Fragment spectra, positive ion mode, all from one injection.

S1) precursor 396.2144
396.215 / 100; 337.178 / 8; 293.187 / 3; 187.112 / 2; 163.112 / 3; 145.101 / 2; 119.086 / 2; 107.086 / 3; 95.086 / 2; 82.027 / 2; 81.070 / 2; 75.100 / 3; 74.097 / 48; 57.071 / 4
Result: Likely formula C22H31NO4 ([M+Na]+, ion C22H31NNaO4+). It comes off at 370 s.
Assigned peaks: 57.071: C4H9+ | 74.097: C4H12N+ | 81.070: C6H9+ | 82.027: C2H5NNaO+ | 95.086: C7H11+ | 107.086: C8H11+ | 119.086: C9H11+ | 163.112: C11H15O+ | 187.112: C13H15O+ | 337.178: C20H26NaO3+ (loss of C2H5NO) | 396.215: precursor

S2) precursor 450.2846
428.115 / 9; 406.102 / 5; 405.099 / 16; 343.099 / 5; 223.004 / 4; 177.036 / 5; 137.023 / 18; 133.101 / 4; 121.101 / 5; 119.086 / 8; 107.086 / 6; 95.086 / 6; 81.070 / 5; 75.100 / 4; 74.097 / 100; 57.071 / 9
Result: Best ion formula, uncertain: C25H40NO6+. It comes off at 377 s.
Assigned peaks: 57.071: C4H9+ | 81.070: C6H9+ | 95.086: C7H11+ | 107.086: C8H11+ | 119.086: C9H11+ | 137.023: C7H5O3+

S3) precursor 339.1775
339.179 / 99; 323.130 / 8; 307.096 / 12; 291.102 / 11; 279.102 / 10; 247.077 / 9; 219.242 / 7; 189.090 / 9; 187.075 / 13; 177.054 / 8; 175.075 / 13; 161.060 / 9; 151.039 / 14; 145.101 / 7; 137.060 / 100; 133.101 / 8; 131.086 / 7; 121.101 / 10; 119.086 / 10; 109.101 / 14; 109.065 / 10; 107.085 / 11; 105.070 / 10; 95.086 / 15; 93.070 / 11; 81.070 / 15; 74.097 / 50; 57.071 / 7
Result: By mass alone: 119.086 C9H11+, 109.101 C8H13+, 109.065 C7H9O+, 107.085 C8H11+, 105.070 C8H9+, 95.086 C7H11+, 93.070 C7H9+, 74.097 C4H12N+. Formula: undetermined. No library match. It comes off at 380 s.

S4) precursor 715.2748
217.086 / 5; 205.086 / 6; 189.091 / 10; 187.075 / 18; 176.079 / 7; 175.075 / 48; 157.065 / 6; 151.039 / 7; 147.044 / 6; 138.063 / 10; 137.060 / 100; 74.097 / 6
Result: Likely formula C40H42O12 ([M+H]+, ion C40H43O12+). It comes off at 386 s.
Assigned peaks: 137.060: C8H9O2+ | 147.044: C9H7O2+ | 151.039: C8H7O3+ | 157.065: C11H9O+ | 175.075: C11H11O2+ | 187.075: C12H11O2+ | 189.091: C12H13O2+ | 205.086: C12H13O3+ | 217.086: C13H13O3+
Structure candidates for C40H42O12 [M+H]+, most likely first: 43% COc1cc(C2OCC3C(c4cc(OC)c(O)c(-c5cc(C6OCC7C(c8ccc(O)c(OC)c8)OCC67)cc(OC)c5O)c4)OCC23)ccc1O | 57% not listed

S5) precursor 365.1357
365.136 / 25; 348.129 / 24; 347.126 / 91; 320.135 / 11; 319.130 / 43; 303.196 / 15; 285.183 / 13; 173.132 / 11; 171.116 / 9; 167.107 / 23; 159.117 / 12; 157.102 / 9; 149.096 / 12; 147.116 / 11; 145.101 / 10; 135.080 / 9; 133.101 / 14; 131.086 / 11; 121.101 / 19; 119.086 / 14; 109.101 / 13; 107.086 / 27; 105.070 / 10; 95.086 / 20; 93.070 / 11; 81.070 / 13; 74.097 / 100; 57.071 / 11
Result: Likely formula C20H22O5 ([M+Na]+, ion C20H22NaO5+). This ion alone may not settle the call. It comes off at 387 s.
Assigned peaks: 57.071: C4H9+ | 81.070: C6H9+ | 93.070: C7H9+ | 95.086: C7H11+ | 105.070: C8H9+ | 107.086: C8H11+ | 109.101: C8H13+ | 119.086: C9H11+ | 135.080: C9H11O+ | 157.102: C12H13+ | 167.107: C10H15O2+ | 173.132: C13H17+ | 319.130: C19H20NaO3+ (loss of CH2O2) | 347.126: C20H20NaO4+ (loss of H2O) | 365.136: precursor

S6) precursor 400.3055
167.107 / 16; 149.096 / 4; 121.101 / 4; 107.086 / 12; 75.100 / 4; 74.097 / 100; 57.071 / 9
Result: Best ion formula, uncertain: C22H42NO5+. It comes off at 388 s.
Assigned peaks: 57.071: C4H9+ | 107.086: C8H11+ | 167.107: C10H15O2+

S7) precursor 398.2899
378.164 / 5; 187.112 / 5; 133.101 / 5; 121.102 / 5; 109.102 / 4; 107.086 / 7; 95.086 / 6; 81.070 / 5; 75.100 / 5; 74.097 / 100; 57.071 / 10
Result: Best ion formula, uncertain: C22H40NO5+. It comes off at 392 s.
Assigned peaks: 57.071: C4H9+ | 81.070: C6H9+ | 95.086: C7H11+ | 107.086: C8H11+ | 109.102: C8H13+ | 187.112: C13H15O+

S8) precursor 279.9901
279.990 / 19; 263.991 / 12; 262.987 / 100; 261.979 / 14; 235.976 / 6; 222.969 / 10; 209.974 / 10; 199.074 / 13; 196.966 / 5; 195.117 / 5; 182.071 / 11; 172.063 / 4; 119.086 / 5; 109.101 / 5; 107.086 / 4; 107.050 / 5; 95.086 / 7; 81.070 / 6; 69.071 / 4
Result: Losses from the precursor: H2O to 261.979. Formula: undetermined. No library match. It comes off at 393 s.

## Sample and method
Source given for the study: environmental samples
Instrument: Q Exactive HF
Preparation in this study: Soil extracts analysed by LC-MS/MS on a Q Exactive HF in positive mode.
Material: forest soil
Method: positive mode LC-MS/MS, Q Exactive HF
Setting: forest
Project: Tuebingen Forest Soil Meta-Metabolome
Accession: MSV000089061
